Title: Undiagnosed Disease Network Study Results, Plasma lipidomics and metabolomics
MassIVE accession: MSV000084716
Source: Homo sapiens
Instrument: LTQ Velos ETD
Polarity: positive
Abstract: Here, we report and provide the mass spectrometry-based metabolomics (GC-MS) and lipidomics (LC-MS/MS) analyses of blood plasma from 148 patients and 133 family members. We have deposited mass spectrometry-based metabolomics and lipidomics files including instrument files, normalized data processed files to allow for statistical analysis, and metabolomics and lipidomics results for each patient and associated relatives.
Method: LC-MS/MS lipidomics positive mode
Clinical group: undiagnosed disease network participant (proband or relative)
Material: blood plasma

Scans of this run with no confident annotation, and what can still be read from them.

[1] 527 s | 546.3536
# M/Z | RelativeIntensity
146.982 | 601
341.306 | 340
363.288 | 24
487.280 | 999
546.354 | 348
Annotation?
Likely the lipid LPC 18:0 (C26H54NO7P, [M+Na]+).
Fragment ions: 146.982: C2H5NaO4P+ | 341.306: C21H41O3+ | 487.280: C23H45NaO7P+ (loss of C3H9N) | 546.354: precursor

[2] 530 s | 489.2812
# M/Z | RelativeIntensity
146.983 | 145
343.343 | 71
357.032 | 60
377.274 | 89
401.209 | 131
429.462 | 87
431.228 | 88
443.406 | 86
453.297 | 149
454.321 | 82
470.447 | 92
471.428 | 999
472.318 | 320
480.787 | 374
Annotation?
Best ion formula, uncertain: C26H42NaO7+. This scan alone may not settle the call.

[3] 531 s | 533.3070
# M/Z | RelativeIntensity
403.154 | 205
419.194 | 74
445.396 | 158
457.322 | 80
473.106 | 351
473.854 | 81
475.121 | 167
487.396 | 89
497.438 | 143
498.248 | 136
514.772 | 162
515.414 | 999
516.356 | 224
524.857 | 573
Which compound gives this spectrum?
Best ion formula, uncertain: C28H46NaO8+. This scan alone may not settle the call.

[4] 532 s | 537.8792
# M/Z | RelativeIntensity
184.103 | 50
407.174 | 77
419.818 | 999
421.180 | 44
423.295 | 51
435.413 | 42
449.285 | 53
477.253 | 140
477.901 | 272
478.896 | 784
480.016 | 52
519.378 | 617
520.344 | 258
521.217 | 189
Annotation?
Likely inorganic or metal-containing ion. This scan alone may not settle the call.

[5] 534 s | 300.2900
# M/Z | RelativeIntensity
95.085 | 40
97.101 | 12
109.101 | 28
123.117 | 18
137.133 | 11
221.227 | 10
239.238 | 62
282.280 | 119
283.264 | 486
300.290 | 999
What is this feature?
[M+H]+ of C18H37NO2; probably Palmitoylethanolamide, CCCCCCCCCCCCCCCC(=O)NCCO or a near isomer. Likely class: Organonitrogen compounds.
Fragment ions: 95.085: C7H11+ | 109.101: C8H13+ (loss of C10H25NO2) | 239.238: C16H31O+ (loss of C2H7NO) | 282.280: C18H36NO+ (loss of H2O) | 283.264: C18H35O2+ (loss of NH3) | 300.290: precursor
Possible structures for C18H37NO2 [M+H]+ (probability): Palmitoylethanolamide, CCCCCCCCCCCCCCCC(=O)NCCO 74% | 2-aminoethyl hexadecanoate, CCCCCCCCCCCCCCCC(=O)OCCN 4% | not listed 22%

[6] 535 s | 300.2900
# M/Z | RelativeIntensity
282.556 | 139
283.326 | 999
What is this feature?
The ion is C18H38NO2+. This scan alone may not settle the call. Some main peaks are unassigned, so the spectrum may be mixed.

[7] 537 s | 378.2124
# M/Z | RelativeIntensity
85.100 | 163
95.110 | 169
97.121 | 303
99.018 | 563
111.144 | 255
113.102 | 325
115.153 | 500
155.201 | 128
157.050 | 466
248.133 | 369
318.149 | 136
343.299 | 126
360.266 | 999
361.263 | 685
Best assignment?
Small ions: 157.050 C7H9O4+, 99.018 C3H3N2O2+. Formula: undetermined. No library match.

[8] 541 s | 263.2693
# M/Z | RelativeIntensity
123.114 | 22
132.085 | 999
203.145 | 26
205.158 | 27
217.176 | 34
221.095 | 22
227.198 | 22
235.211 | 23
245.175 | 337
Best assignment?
Best ion formula, uncertain: C14H35N2O2+. This scan alone may not settle the call. Some main peaks are unassigned, so the spectrum may be mixed.

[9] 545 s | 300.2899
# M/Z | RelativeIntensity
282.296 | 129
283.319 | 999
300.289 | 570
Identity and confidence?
The ion is C18H38NO2+. This scan alone may not settle the call. Some main peaks are unassigned, so the spectrum may be mixed.

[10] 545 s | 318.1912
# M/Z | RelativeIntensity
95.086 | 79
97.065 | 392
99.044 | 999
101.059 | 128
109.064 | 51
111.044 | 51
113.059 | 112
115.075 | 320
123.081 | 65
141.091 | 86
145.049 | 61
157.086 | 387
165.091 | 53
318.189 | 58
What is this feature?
Ion C15H28NO6+, likely [M+NH4]+ of C15H24O6; structure open.
Fragment ions: 95.086: C7H11+ | 97.065: C6H9O+ | 99.044: C5H7O2+ | 101.059: C5H9O2+ | 109.064: C7H9O+ | 111.044: C6H7O2+ | 113.059: C6H9O2+ | 115.075: C6H11O2+ | 123.081: C8H11O+ (loss of C7H17NO5) | 141.091: C8H13O2+ (loss of C7H15NO4) | 145.049: C6H9O4+ (loss of C9H19NO2) | 157.086: C8H13O3+ (loss of C7H15NO3) | 165.091: C10H13O2+ (loss of C5H15NO4) | 318.189: precursor
Possible structures for C15H24O6 [M+NH4]+ (probability): CC=COC1C(C2COC(C)(C)O2)OC2OC(C)(C)OC21 11% | not listed 89%

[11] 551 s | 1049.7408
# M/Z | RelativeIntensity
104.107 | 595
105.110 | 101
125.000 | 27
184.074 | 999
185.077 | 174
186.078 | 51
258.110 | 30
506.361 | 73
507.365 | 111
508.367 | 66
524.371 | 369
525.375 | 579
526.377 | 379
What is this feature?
Best ion formula, uncertain: C52H109N2O14P2+. What was isolated is the M+2 isotope of that ion.

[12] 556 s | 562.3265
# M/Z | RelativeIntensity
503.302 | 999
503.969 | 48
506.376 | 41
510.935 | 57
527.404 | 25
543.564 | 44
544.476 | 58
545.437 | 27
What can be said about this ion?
The ion is C26H54KNO7P+. This scan alone may not settle the call. Some main peaks are unassigned, so the spectrum may be mixed.

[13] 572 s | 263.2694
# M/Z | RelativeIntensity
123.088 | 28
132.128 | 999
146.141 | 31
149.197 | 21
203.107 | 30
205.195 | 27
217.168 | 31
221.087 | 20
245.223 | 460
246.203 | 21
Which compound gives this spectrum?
Best ion formula, uncertain: C14H35N2O2+. This scan alone may not settle the call. Some main peaks are unassigned, so the spectrum may be mixed.

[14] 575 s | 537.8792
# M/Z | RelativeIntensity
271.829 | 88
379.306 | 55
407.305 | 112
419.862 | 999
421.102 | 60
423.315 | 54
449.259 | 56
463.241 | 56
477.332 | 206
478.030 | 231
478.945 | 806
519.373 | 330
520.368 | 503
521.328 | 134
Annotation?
Likely inorganic or metal-containing ion. This scan alone may not settle the call.

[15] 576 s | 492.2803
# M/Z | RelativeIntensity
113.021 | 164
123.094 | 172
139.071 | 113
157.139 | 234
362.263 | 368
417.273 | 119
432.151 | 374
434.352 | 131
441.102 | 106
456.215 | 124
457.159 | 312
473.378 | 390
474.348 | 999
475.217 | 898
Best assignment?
Formula: undetermined. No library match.

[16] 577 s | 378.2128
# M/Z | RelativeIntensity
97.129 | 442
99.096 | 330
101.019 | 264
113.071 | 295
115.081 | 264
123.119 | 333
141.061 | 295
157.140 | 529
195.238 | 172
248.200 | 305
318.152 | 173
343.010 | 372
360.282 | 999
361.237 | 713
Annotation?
Small ions: 113.071 C5H9N2O+. Formula: undetermined. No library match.

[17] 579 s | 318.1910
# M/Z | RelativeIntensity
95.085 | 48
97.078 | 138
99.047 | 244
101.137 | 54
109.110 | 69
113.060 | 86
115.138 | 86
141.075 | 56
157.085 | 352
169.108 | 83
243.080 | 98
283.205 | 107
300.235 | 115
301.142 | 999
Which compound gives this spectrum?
The ion is C15H28NO6+. This scan alone may not settle the call. Some main peaks are unassigned, so the spectrum may be mixed.

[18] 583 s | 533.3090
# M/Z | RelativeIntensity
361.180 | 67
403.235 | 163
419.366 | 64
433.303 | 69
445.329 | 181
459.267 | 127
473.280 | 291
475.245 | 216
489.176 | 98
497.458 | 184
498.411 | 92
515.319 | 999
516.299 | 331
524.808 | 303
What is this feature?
Best ion formula, uncertain: C28H46NaO8+.

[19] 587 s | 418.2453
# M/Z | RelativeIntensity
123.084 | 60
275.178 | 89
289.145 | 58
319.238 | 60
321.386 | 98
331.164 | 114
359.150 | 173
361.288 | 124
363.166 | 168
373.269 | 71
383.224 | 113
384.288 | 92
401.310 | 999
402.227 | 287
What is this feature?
Best ion formula, uncertain: C20H36NO8+. This scan alone may not settle the call. Some main peaks are unassigned, so the spectrum may be mixed.

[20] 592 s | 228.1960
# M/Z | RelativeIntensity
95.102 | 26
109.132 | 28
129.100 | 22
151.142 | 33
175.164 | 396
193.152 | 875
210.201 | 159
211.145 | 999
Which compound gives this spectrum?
Best ion formula, uncertain: C13H26NO2+. This scan alone may not settle the call. Some main peaks are unassigned, so the spectrum may be mixed.

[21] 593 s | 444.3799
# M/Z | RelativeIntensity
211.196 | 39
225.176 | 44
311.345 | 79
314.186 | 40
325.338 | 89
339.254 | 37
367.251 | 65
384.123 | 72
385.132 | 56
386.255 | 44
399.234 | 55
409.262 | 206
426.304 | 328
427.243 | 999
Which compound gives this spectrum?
Likely siloxane background ion. This scan alone may not settle the call.

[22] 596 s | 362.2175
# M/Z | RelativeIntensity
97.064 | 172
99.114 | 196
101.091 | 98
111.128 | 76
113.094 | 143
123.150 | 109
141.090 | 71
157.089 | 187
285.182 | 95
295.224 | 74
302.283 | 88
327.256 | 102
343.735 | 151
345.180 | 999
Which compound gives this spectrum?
The ion is C17H32NO7+. This scan alone may not settle the call.

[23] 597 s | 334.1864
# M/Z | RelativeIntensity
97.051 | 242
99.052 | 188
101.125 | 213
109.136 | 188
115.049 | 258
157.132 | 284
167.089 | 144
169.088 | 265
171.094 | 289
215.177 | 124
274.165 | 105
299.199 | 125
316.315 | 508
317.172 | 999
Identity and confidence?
The ion is C15H28NO7+. This scan alone may not settle the call.

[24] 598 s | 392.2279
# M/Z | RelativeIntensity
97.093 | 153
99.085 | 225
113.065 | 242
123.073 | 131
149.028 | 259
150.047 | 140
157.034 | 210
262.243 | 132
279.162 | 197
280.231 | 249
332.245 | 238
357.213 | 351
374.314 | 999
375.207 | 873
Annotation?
Formula: undetermined. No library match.

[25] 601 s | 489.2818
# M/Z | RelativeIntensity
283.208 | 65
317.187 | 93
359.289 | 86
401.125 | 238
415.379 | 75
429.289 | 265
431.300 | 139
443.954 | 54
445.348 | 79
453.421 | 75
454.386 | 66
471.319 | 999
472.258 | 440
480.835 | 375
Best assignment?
Best ion formula, uncertain: C26H42NaO7+. This scan alone may not settle the call.

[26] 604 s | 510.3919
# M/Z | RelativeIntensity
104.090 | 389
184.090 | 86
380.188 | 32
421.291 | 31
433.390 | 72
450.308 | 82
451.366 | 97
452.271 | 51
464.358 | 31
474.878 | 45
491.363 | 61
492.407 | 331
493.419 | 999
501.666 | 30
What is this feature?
Best ion formula, uncertain: C26H57NO6P+.

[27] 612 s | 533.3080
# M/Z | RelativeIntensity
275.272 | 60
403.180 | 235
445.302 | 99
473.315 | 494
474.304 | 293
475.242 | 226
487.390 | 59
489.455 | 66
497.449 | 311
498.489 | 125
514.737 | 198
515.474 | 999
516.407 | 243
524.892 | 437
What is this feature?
Best ion formula, uncertain: C28H46NaO8+. This scan alone may not settle the call.

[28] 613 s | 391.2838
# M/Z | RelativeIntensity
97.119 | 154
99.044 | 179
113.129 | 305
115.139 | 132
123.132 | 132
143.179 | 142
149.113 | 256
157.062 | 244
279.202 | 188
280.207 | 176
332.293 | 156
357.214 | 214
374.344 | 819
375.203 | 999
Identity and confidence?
Best ion formula, uncertain: C24H39O4+. This scan alone may not settle the call.

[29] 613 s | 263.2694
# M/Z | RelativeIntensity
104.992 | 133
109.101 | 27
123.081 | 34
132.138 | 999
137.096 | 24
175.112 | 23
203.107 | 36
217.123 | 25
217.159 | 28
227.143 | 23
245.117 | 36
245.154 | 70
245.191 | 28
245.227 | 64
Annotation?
Best ion formula, uncertain: C14H35N2O2+.
Fragment ions: 132.138: C7H18NO+ (loss of C7H17NO)
